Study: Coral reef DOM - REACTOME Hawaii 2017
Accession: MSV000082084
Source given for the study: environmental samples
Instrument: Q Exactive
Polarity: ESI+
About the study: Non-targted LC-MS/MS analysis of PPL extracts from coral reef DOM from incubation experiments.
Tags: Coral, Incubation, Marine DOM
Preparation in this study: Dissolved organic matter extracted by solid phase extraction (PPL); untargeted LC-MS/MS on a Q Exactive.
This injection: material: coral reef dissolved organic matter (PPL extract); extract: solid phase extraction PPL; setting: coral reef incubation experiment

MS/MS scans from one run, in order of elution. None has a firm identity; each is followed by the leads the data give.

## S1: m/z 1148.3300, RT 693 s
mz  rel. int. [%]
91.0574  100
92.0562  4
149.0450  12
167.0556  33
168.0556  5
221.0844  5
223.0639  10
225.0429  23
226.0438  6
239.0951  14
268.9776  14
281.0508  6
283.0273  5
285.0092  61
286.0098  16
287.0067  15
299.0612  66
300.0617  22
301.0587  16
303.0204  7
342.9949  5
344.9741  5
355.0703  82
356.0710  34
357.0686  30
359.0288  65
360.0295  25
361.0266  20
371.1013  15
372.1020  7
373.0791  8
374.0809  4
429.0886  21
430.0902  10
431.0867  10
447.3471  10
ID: Likely siloxane background ion. Confidence 0.95.

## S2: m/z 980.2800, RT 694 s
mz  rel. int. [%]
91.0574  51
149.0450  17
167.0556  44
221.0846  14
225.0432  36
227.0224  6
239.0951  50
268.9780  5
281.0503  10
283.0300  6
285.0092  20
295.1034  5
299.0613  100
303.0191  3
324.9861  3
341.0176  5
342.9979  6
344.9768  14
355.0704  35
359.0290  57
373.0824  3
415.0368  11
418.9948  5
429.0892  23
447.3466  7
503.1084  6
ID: Likely siloxane background ion. Confidence 0.95.

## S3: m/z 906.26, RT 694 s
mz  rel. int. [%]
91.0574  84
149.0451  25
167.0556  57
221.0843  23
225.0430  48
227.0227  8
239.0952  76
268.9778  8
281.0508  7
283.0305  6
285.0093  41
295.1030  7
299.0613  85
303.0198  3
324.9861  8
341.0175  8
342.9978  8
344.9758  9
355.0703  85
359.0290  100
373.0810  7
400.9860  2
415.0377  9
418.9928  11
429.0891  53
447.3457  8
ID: Likely siloxane background ion. Confidence 0.95.

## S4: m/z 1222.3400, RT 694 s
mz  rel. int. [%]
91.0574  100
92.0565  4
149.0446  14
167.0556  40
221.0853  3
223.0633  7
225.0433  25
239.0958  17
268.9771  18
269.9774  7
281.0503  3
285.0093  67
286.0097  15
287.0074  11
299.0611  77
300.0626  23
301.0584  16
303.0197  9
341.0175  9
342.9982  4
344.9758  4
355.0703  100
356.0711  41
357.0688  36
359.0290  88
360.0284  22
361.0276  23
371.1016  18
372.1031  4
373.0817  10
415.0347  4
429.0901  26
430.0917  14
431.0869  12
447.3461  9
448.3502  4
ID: Likely siloxane background ion. Confidence 0.95.

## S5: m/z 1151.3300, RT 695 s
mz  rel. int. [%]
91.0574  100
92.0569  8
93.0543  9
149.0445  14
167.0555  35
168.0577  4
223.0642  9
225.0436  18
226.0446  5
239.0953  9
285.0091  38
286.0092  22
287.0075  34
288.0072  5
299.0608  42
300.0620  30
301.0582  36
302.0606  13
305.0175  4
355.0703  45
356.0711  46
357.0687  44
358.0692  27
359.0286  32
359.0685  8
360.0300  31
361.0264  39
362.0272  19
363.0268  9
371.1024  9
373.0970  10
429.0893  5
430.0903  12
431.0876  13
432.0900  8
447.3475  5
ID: Fragments with one fitting formula: 149.0445 C5H9O5+, 93.0543 C3H9O3+. No formula scored well. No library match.

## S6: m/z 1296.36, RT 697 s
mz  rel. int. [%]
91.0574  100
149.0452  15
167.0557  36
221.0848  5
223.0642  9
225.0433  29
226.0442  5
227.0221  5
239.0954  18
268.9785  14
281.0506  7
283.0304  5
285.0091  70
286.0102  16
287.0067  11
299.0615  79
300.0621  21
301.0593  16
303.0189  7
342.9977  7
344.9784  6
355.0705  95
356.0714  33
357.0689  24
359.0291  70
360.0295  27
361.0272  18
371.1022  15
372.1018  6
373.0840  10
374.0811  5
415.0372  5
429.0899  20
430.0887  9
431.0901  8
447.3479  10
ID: Likely siloxane background ion. Confidence 0.95.

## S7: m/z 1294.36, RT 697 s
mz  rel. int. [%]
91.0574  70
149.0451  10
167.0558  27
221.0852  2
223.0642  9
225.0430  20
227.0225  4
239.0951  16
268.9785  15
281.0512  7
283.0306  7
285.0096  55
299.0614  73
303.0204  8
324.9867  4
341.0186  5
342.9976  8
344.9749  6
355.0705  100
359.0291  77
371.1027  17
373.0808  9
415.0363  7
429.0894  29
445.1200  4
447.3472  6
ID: Likely siloxane background ion. Confidence 0.95.

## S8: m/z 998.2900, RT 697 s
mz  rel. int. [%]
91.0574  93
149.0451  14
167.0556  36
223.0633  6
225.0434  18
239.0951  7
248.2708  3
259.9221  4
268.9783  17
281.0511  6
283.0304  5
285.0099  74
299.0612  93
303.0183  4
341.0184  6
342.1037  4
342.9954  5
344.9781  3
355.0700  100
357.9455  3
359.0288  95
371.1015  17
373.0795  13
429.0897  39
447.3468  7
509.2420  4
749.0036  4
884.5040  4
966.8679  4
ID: Likely siloxane background ion. Confidence 0.95.

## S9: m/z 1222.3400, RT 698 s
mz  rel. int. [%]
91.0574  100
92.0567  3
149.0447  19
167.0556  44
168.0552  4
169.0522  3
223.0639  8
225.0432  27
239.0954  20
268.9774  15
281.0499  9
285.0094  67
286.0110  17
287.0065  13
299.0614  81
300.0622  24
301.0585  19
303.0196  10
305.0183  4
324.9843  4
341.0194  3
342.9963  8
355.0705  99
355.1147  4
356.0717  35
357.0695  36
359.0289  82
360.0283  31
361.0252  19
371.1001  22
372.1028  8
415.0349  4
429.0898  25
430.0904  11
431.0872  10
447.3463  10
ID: Likely siloxane background ion. Confidence 0.95.

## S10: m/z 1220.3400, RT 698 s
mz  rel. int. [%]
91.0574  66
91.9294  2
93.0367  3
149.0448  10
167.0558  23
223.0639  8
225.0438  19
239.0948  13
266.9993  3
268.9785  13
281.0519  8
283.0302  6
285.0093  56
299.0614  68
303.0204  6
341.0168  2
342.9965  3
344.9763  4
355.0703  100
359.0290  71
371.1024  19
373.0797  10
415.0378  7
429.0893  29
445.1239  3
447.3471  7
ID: Likely siloxane background ion. Confidence 0.95.

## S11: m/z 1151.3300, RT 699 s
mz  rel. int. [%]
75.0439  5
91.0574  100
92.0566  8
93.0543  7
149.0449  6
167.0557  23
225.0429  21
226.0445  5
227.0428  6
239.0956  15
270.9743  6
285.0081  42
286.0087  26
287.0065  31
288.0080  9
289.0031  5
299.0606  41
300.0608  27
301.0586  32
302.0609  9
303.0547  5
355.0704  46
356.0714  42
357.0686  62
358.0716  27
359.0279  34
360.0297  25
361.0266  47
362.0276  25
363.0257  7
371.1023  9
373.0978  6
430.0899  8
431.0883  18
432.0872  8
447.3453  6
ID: Fragments with one fitting formula: 93.0543 C3H9O3+, 75.0439 C3H7O2+. No formula scored well. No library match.

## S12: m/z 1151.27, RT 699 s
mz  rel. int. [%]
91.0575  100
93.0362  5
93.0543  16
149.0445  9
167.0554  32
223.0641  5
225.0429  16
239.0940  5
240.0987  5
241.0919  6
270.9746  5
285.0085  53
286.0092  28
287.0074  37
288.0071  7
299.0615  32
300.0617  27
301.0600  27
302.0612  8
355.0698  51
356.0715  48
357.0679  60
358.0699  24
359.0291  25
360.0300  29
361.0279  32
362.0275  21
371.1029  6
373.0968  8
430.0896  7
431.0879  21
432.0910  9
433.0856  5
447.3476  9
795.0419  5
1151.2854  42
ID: Fragments with one fitting formula: 149.0445 C5H9O5+, 93.0543 C3H9O3+. No formula scored well. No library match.

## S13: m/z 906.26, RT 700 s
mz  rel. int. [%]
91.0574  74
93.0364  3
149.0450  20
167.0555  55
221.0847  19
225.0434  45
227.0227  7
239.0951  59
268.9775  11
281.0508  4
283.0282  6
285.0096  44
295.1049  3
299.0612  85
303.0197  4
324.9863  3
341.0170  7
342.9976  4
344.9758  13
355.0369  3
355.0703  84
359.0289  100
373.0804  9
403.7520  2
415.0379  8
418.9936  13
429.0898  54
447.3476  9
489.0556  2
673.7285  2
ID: Likely siloxane background ion. Confidence 0.95.

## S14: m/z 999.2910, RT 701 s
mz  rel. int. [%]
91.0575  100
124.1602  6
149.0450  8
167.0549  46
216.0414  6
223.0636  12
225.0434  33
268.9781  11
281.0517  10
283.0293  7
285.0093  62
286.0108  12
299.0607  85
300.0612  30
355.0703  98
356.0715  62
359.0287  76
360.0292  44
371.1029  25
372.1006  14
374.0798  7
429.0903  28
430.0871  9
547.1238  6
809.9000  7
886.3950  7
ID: Likely siloxane background ion. Confidence 0.95.

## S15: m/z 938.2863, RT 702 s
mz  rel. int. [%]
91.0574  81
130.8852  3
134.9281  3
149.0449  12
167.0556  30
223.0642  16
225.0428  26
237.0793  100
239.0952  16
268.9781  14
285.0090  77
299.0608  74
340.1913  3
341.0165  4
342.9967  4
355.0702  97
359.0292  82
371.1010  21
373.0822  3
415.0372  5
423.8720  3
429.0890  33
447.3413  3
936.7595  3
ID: Likely siloxane background ion. Confidence 0.95.
